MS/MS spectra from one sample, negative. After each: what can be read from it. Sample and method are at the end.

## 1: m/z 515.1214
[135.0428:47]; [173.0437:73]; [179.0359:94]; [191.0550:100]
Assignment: Ion formula C25H23O12-; adduct and structure open. This scan alone may not settle the call. Retention time: 11.4 min. Collision energy 30.

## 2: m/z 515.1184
[173.0459:45] C7H9O5-; [179.0348:100] C9H7O4-; [191.0546:63]
Assignment: [M-H]- of C25H24O12: Isochlorogenic acid A, O=C(C=Cc1ccc(O)c(O)c1)OC1CC(O)(C(=O)O)CC(OC(=O)C=Cc2ccc(O)c(O)c2)C1O, or an isomer much like it. Likely class: Organooxygen compounds. Retention time: 11.5 min. Collision energy 30.
Structure candidates for C25H24O12 [M-H]-, most likely first: 3,4-di-O-caffeoylquinic acid, O=C(C=Cc1ccc(O)c(O)c1)OC1CC(O)(C(=O)O)CC(O)C1OC(=O)C=Cc1ccc(O)c(O)c1 0.30; Isochlorogenic acid A, O=C(C=Cc1ccc(O)c(O)c1)OC1CC(O)(C(=O)O)CC(OC(=O)C=Cc2ccc(O)c(O)c2)C1O 0.05; not listed 0.65

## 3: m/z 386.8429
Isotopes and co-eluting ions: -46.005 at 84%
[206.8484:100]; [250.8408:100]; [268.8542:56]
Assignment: Reads as inorganic or metal-containing ion. Retention time: 11.6 min. Collision energy 30.

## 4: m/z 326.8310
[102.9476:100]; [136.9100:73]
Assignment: Reads as inorganic or metal-containing ion. This scan alone may not settle the call. Retention time: 11.6 min. Collision energy 30.

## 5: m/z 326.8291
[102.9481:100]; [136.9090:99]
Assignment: Reads as inorganic or metal-containing ion. This scan alone may not settle the call. Retention time: 11.6 min. Collision energy 30.

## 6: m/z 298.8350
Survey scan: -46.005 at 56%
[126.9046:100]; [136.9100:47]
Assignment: Reads as inorganic or metal-containing ion. This scan alone may not settle the call. Retention time: 11.7 min. Collision energy 30.

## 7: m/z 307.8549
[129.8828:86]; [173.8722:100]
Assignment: Reads as inorganic or metal-containing ion. Retention time: 11.7 min. Collision energy 30.

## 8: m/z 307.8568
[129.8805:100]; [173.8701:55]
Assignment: Reads as inorganic or metal-containing ion. This scan alone may not settle the call. Retention time: 11.7 min. Collision energy 30.

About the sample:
Organism or sample type: Ipomoea batatas
Acquired on: Shimadzu LCMS-9030
Run details: material: leaves; method: reversed-phase C18, negative mode, Shimadzu LCMS-9030 qTOF; extract: 80% methanol; strain: Bellevue; number: 2; sample source: leaves Biological Replication
Study: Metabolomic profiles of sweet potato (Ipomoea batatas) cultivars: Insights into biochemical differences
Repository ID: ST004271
